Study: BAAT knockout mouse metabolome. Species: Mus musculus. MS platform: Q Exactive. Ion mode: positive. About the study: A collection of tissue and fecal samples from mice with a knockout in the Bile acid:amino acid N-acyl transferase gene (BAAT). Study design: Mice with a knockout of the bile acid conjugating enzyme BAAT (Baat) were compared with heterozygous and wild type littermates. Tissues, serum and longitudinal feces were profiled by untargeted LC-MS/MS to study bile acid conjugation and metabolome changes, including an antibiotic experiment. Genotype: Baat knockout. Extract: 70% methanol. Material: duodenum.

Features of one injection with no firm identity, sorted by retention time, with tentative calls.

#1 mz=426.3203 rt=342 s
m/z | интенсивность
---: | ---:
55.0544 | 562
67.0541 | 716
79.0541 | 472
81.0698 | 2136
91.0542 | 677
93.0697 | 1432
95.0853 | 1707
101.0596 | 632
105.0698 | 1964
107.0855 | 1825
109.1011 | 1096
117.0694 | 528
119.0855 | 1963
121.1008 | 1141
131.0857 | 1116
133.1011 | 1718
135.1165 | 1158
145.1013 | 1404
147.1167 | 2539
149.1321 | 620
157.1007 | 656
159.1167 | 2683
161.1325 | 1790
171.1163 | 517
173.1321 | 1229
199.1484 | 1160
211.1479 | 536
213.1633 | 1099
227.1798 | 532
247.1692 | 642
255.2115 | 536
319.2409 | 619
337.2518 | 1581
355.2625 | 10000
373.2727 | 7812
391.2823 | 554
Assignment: [M+NH4]+ of C24H40O5, probably Muricholic acid, CC(CCC(=O)O)C1CCC2C3C(O)C(O)C4CC(O)CCC4(C)C3CCC12C. Confidence 0.71.
Structure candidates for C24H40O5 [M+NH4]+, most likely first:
Muricholic acid, CC(CCC(=O)O)C1CCC2C3C(O)C(O)C4CC(O)CCC4(C)C3CCC12C 0.71
CC(CCC(=O)O)C1CCC2C3C(O)CC4CC(O)CCC4(C)C3C(O)CC12C 0.05
not listed 0.24
Assigned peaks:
373.2727: C24H37O3+ (2 H2O + NH3 lost)
355.2625: C24H35O2+ (H9NO3 lost)
337.2518: C24H33O+ (H11NO4 lost)
227.1798: C17H23+
213.1633: C16H21+
211.1479: C16H19+
199.1484: C15H19+
173.1321: C13H17+
171.1163: C13H15+
161.1325: C12H17+
159.1167: C12H15+
157.1007: C12H13+
149.1321: C11H17+
147.1167: C11H15+
145.1013: C11H13+
135.1165: C10H15+
133.1011: C10H13+
131.0857: C10H11+
121.1008: C9H13+
119.0855: C9H11+
117.0694: C9H9+
109.1011: C8H13+
107.0855: C8H11+
105.0698: C8H9+
101.0596: C5H9O2+
95.0853: C7H11+
93.0697: C7H9+
91.0542: C7H7+
81.0698: C6H9+
79.0541: C6H7+
67.0541: C5H7+
55.0544: C4H7+

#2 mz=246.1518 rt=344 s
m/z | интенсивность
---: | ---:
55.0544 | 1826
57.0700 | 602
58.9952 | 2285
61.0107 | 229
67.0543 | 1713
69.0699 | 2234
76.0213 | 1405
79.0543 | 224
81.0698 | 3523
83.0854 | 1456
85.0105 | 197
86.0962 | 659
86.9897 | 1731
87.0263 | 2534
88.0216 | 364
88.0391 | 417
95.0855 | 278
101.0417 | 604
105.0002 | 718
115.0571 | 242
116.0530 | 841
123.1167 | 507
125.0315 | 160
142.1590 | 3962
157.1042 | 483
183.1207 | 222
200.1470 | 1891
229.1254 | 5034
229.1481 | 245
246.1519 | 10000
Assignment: [M+H]+ of C12H23NO2S, probably 2-octyl-1,3-thiazolidine-4-carboxylic acid, CCCCCCCCC1NC(C(=O)O)CS1. Confidence 0.70.
Structure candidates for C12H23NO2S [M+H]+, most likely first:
2-octyl-1,3-thiazolidine-4-carboxylic acid, CCCCCCCCC1NC(C(=O)O)CS1 0.70
not listed 0.30
Assigned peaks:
246.1519: C12H24NO2S+ (precursor)
229.1254: C12H21O2S+ (NH3 lost)
200.1470: C11H22NS+ (CH2O2 lost)
183.1207: C11H19S+ (CH5NO2 lost)
157.1042: C9H17S+ (C3H7NO2 lost)
142.1590: C9H20N+
123.1167: C9H15+
116.0530: C5H10NS+
115.0571: C6H11S+
105.0002: C3H5O2S+
101.0417: C5H9S+
95.0855: C7H11+
88.0391: C3H6NO2+
88.0216: C3H6NS+
87.0263: C4H7S+
86.9897: C3H3OS+
86.0962: C5H12N+
83.0854: C6H11+
81.0698: C6H9+
79.0543: C6H7+
76.0213: C2H6NS+
69.0699: C5H9+
67.0543: C5H7+
61.0107: C2H5S+
58.9952: C2H3S+
57.0700: C4H9+
55.0544: C4H7+

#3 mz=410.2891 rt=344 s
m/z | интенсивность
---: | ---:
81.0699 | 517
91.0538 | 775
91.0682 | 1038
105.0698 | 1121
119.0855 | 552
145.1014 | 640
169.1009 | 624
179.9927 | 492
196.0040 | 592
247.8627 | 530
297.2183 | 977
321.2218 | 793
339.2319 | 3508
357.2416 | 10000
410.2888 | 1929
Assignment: Ion C23H40NO5+, likely [M+NH4]+ of C23H36O5; structure open. Confidence 0.86.
Structure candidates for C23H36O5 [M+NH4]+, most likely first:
CC(CC(=O)O)C1CCC2C3C(O)CC4CC(=O)CCC4(C)C3CC(O)C12C 0.37
CC12CCC(=O)CC1CC(O)C1C2CC(O)C2(C)C(CCCC(=O)O)CCC12 0.07
CC(CCC(=O)O)C1CCC2C3C(O)CC4CC(O)CCC4(C)C3CC3OC312 0.06
20,22-dihydrodigoxigenin, CC12CCC(O)CC1CCC1C2CC(O)C2(C)C(C3COC(=O)C3)CCC12O 0.04
not listed 0.46
Assigned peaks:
410.2888: C23H40NO5+ (precursor)
357.2416: C23H33O3+ (2 H2O + NH3 lost)
339.2319: C23H31O2+ (H9NO3 lost)
321.2218: C23H29O+ (H11NO4 lost)
169.1009: C13H13+
145.1014: C11H13+
119.0855: C9H11+
105.0698: C8H9+
91.0538: C7H7+
81.0699: C6H9+

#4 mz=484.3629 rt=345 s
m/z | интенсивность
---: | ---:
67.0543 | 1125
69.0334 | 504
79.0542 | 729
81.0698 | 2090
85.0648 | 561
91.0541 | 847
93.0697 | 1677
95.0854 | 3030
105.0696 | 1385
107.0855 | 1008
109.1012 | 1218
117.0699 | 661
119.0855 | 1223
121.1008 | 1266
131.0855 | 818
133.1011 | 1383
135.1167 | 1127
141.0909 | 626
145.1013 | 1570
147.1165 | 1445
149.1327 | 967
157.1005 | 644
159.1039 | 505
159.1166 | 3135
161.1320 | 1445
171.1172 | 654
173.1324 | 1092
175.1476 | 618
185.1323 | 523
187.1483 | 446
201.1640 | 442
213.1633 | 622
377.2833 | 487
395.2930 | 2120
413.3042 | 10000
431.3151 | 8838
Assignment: Ion C27H50NO6+, likely [M+NH4]+ of C27H46O6; structure open. Confidence 0.97.
Structure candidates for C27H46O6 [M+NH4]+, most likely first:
CC(CCC(O)C(C)C(=O)O)C1CCC2C3C(O)CC4CC(O)CCC4(C)C3CC(O)C12C 0.16
CC(CCCC(CO)C(=O)O)C1CCC2C3C(O)CC4CC(O)CCC4(C)C3CC(O)C12C 0.15
CC(CC(O)CC(C)C1CCC2C3C(O)CC4CC(O)CCC4(C)C3CC(O)C12C)C(=O)O 0.09
CC(CCCC(C)C1CCC2C3C(O)C(O)C4CC(O)CCC4(C)C3CC(O)C12C)C(=O)O 0.04
CC(CCC(O)C(C)C1CCC2C3C(O)CC4CC(O)CCC4(C)C3CC(O)C12C)C(=O)O 0.03
not listed 0.53
Assigned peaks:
431.3151: C27H43O4+ (2 H2O + NH3 lost)
413.3042: C27H41O3+ (H9NO3 lost)
395.2930: C27H39O2+ (H11NO4 lost)
213.1633: C16H21+
201.1640: C15H21+
187.1483: C14H19+
185.1323: C14H17+
175.1476: C13H19+
173.1324: C13H17+
171.1172: C13H15+
161.1320: C12H17+
159.1166: C12H15+
157.1005: C12H13+
149.1327: C11H17+
147.1165: C11H15+
145.1013: C11H13+
141.0909: C8H13O2+
135.1167: C10H15+
133.1011: C10H13+
131.0855: C10H11+
121.1008: C9H13+
119.0855: C9H11+
117.0699: C9H9+
109.1012: C8H13+
107.0855: C8H11+
105.0696: C8H9+
95.0854: C7H11+
93.0697: C7H9+
91.0541: C7H7+
85.0648: C5H9O+
81.0698: C6H9+
79.0542: C6H7+
69.0334: C4H5O+
67.0543: C5H7+

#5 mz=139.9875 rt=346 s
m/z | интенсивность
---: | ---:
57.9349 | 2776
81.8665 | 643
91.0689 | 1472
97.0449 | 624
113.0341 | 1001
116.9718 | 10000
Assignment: Likely inorganic or metal-containing ion. Confidence 0.65.

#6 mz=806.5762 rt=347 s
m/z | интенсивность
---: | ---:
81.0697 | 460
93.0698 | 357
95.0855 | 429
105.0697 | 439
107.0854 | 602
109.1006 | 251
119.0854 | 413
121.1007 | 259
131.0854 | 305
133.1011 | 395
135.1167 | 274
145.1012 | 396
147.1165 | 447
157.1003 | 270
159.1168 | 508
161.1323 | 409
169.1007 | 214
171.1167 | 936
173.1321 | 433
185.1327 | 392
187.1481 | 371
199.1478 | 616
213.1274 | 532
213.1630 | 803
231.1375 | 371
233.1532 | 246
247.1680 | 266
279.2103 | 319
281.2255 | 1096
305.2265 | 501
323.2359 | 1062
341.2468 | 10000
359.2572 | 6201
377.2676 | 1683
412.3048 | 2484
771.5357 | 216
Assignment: Ion formula probably C46H80NO10+. This ion alone may not settle the call. Confidence 0.62.
Assigned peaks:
412.3048: C23H42NO5+
377.2676: C23H37O4+
359.2572: C23H35O3+
341.2468: C23H33O2+
323.2359: C23H31O+
305.2265: C23H29+
281.2255: C21H29+
213.1630: C16H21+
213.1274: C15H17O+
199.1478: C15H19+
173.1321: C13H17+
171.1167: C13H15+
161.1323: C12H17+
159.1168: C12H15+
147.1165: C11H15+
119.0854: C9H11+
107.0854: C8H11+
105.0697: C8H9+
95.0855: C7H11+
81.0697: C6H9+

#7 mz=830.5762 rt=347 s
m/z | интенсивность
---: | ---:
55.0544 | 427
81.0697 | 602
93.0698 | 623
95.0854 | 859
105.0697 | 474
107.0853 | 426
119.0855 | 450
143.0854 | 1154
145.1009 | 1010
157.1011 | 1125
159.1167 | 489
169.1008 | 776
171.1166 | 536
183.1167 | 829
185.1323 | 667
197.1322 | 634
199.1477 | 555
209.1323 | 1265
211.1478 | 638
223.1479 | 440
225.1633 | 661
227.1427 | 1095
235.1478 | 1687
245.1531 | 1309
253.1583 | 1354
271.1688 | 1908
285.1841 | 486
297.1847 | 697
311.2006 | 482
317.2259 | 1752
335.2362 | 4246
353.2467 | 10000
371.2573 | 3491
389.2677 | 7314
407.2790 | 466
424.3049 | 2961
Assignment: [2M+NH4]+ of C24H38O5; best candidate, uncertain: 3-Dehydrocholic acid, CC(CCC(=O)O)C1CCC2C3C(O)CC4CC(=O)CCC4(C)C3CC(O)C12C. This ion alone may not settle the call. Confidence 0.50.
Assigned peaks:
424.3049: C24H42NO5+
407.2790: C24H39O5+
389.2677: C24H37O4+
371.2573: C24H35O3+
353.2467: C24H33O2+
335.2362: C24H31O+
317.2259: C24H29+
311.2006: C21H27O2+
297.1847: C20H25O2+
285.1841: C19H25O2+
271.1688: C18H23O2+
253.1583: C18H21O+
245.1531: C16H21O2+
235.1478: C18H19+
227.1427: C16H19O+
225.1633: C17H21+
223.1479: C17H19+
211.1478: C16H19+
209.1323: C16H17+
199.1477: C15H19+
197.1322: C15H17+
185.1323: C14H17+
183.1167: C14H15+
171.1166: C13H15+
169.1008: C13H13+
159.1167: C12H15+
157.1011: C12H13+
145.1009: C11H13+
143.0854: C11H11+
119.0855: C9H11+
107.0853: C8H11+
105.0697: C8H9+
95.0854: C7H11+
93.0698: C7H9+
81.0697: C6H9+
55.0544: C4H7+

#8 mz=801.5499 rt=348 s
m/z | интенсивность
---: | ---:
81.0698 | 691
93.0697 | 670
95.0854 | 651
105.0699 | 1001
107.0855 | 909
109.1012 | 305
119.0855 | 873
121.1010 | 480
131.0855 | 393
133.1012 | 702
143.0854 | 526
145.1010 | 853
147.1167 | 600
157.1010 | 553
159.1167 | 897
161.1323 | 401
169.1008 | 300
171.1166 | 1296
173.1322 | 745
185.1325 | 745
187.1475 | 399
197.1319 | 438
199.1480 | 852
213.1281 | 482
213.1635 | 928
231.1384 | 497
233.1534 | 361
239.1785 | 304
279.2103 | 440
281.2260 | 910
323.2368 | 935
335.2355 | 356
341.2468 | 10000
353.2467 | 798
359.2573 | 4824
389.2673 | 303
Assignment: Fragments with one fitting formula: 173.1322 C13H17+, 171.1166 C13H15+, 159.1167 C12H15+, 157.1010 C12H13+, 147.1167 C11H15+, 145.1010 C11H13+, 143.0854 C11H11+, 133.1012 C10H13+, 119.0855 C9H11+, 107.0855 C8H11+, 105.0699 C8H9+, 95.0854 C7H11+, 93.0697 C7H9+, 81.0698 C6H9+.

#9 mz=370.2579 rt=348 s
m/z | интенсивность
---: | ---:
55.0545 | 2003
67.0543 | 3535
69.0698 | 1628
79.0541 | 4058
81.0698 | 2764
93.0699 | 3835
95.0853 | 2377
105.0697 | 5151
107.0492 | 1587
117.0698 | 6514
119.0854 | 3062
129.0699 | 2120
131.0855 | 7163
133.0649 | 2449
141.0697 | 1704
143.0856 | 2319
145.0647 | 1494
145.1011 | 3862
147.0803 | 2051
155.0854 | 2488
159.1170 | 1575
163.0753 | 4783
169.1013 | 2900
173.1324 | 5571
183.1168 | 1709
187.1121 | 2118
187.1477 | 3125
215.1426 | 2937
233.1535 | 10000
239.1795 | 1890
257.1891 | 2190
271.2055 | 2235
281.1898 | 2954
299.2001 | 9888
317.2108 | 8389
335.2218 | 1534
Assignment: Composition C20H36NO5+; not identified further. Confidence 1.00.
Assigned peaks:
335.2218: C20H31O4+ (H2O + NH3 lost)
317.2108: C20H29O3+ (2 H2O + NH3 lost)
299.2001: C20H27O2+ (H9NO3 lost)
281.1898: C20H25O+ (H11NO4 lost)
271.2055: C19H27O+ (CH9NO4 lost)
257.1891: C18H25O+
239.1795: C18H23+
187.1477: C14H19+
187.1121: C13H15O+
183.1168: C14H15+
173.1324: C13H17+
169.1013: C13H13+
163.0753: C10H11O2+
159.1170: C12H15+
155.0854: C12H11+
147.0803: C10H11O+
145.1011: C11H13+
145.0647: C10H9O+
143.0856: C11H11+
141.0697: C11H9+
133.0649: C9H9O+
131.0855: C10H11+
129.0699: C10H9+
119.0854: C9H11+
117.0698: C9H9+
107.0492: C7H7O+
105.0697: C8H9+
95.0853: C7H11+
93.0699: C7H9+
81.0698: C6H9+
79.0541: C6H7+
69.0698: C5H9+
67.0543: C5H7+
55.0545: C4H7+

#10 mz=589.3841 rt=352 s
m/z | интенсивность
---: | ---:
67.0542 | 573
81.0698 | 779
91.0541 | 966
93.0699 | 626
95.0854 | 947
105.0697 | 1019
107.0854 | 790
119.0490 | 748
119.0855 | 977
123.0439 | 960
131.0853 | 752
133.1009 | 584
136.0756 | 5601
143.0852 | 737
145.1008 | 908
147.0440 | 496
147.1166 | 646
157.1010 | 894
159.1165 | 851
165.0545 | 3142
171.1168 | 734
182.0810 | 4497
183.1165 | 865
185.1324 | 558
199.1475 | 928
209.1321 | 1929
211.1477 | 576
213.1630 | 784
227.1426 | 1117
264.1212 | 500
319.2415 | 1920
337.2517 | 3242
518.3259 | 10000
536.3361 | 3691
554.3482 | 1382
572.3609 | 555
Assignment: [M+NH4]+ of C33H49NO7; best candidate, uncertain: Tyr-CA, CC(CCC(=O)NC(Cc1ccc(O)cc1)C(=O)O)C1CCC2C3C(O)CC4CC(O)CCC4(C)C3CC(O)C12C. Class: Steroids and steroid derivatives. Confidence 0.52.
Structure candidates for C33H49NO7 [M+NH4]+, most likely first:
Tyr-CA, CC(CCC(=O)NC(Cc1ccc(O)cc1)C(=O)O)C1CCC2C3C(O)CC4CC(O)CCC4(C)C3CC(O)C12C 0.52
Tyr-aMCA, CC(CCC(=O)NC(Cc1ccc(O)cc1)C(=O)O)C1CCC2C3C(O)C(O)C4CC(O)CCC4(C)C3CCC12C (in silico) 0.03
not listed 0.45
Assigned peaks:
554.3482: C33H48NO6+ (H2O + NH3 lost)
536.3361: C33H46NO5+ (2 H2O + NH3 lost)
518.3259: C33H44NO4+ (H9NO3 lost)
337.2517: C24H33O+
319.2415: C24H31+
227.1426: C16H19O+
213.1630: C16H21+
211.1477: C16H19+
209.1321: C16H17+
199.1475: C15H19+
185.1324: C14H17+
183.1165: C14H15+
182.0810: C9H12NO3+
171.1168: C13H15+
165.0545: C9H9O3+
159.1165: C12H15+
157.1010: C12H13+
147.1166: C11H15+
147.0440: C9H7O2+
145.1008: C11H13+
143.0852: C11H11+
136.0756: C8H10NO+
133.1009: C10H13+
131.0853: C10H11+
123.0439: C7H7O2+
119.0855: C9H11+
119.0490: C8H7O+
107.0854: C8H11+
105.0697: C8H9+
95.0854: C7H11+
93.0699: C7H9+
91.0541: C7H7+
81.0698: C6H9+
67.0542: C5H7+

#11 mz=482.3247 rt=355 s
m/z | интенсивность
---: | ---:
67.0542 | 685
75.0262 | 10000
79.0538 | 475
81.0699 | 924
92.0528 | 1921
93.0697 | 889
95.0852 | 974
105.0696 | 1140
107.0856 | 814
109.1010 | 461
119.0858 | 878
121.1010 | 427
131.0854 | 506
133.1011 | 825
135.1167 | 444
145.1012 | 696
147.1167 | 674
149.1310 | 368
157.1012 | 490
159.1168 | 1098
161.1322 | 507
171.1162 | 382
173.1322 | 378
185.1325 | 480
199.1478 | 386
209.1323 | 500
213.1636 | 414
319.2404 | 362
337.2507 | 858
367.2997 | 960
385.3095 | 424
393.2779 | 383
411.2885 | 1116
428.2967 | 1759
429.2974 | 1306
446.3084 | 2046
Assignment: Fragments with one fitting formula: 161.1322 C12H17+, 159.1168 C12H15+, 147.1167 C11H15+, 145.1012 C11H13+, 133.1011 C10H13+, 131.0854 C10H11+, 119.0858 C9H11+, 107.0856 C8H11+, 105.0696 C8H9+, 95.0852 C7H11+, 93.0697 C7H9+, 81.0699 C6H9+, 67.0542 C5H7+.

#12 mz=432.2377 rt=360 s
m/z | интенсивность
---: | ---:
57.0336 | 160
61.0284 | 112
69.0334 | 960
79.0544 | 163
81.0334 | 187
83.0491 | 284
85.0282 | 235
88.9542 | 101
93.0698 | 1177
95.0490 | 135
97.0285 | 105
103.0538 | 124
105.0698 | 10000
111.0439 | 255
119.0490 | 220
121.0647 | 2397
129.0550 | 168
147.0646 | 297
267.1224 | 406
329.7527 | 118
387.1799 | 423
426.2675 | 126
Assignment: Ion formula probably C24H34NO6+. Confidence 0.85.
Assigned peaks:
387.1799: C22H27O6+ (C2H7N lost)
267.1224: C14H19O5+
121.0647: C8H9O+
105.0698: C8H9+
93.0698: C7H9+
69.0334: C4H5O+

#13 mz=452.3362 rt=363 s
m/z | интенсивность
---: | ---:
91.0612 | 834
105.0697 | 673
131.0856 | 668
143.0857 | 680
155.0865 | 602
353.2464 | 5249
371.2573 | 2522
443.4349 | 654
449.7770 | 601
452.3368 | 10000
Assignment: Composition C26H46NO5+; not identified further. A better scan would help confirm this. Confidence 0.96.
Assigned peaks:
452.3368: C26H46NO5+ (precursor)
371.2573: C24H35O3+ (C2H11NO2 lost)
353.2464: C24H33O2+ (C2H13NO3 lost)
143.0857: C11H11+
131.0856: C10H11+
105.0697: C8H9+

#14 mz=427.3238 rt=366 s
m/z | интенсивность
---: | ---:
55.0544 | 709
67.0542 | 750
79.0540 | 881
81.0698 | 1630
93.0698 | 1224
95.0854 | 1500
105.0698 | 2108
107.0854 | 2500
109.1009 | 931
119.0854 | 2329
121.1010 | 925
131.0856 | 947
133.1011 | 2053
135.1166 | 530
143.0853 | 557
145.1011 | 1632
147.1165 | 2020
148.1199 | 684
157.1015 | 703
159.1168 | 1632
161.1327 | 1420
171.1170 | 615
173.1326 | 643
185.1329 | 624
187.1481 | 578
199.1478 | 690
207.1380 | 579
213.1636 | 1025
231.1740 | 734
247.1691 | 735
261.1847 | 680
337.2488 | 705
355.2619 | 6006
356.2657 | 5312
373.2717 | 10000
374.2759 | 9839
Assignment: Composition C24H44NO5+; not identified further. What was isolated is the M+1 isotope of that ion. Confidence 0.98.

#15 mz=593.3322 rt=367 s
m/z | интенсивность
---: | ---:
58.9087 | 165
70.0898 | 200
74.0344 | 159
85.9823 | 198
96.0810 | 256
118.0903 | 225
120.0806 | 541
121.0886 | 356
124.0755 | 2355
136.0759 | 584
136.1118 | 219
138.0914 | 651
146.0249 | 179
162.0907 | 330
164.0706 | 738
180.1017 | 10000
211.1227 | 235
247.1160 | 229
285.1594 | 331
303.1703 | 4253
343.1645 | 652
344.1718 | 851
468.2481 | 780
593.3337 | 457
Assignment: [M+H]+ of C33H44N4O6, probably Urobilinogen, CCC1=C(C)C(Cc2[nH]c(Cc3[nH]c(CC4NC(=O)C(C)=C4CC)c(C)c3CCC(=O)O)c(CCC(=O)O)c2C)NC1=O. Confidence 0.71.
Structure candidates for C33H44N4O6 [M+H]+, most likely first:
Urobilinogen, CCC1=C(C)C(Cc2[nH]c(Cc3[nH]c(CC4NC(=O)C(C)=C4CC)c(C)c3CCC(=O)O)c(CCC(=O)O)c2C)NC1=O 0.71
CCC1=C(C)C(Cc2[nH]c(Cc3[nH]c(CC4NC(=O)C(CC)=C4C)c(C)c3CCC(=O)O)c(CCC(=O)O)c2C)NC1=O 0.06
not listed 0.23
Assigned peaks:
593.3337: C33H45N4O6+ (precursor)
468.2481: C26H34N3O5+
343.1645: C19H23N2O4+
303.1703: C17H23N2O3+
180.1017: C10H14NO2+
164.0706: C9H10NO2+
138.0914: C8H12NO+
136.0759: C8H10NO+
124.0755: C7H10NO+
120.0806: C8H10N+
